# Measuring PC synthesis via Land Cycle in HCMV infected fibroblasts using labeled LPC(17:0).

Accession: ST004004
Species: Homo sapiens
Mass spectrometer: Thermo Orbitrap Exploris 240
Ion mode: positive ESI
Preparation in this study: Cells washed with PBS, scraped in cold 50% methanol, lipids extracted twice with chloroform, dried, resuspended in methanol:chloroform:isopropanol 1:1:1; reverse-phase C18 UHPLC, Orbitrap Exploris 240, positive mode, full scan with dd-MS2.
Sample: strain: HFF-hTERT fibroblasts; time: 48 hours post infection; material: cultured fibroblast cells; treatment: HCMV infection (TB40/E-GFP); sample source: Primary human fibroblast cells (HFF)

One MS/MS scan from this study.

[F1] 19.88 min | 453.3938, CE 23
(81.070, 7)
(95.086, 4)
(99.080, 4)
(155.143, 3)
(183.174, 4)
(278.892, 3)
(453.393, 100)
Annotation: Best ion formula, uncertain: C28H53O4+. The spectrum may be mixed.
Fragment ions: 81.070 C6H9+; 95.086 C7H11+; 99.080 C6H11O+; 155.143 C10H19O+; 183.174 C12H23O+; 453.393 precursor
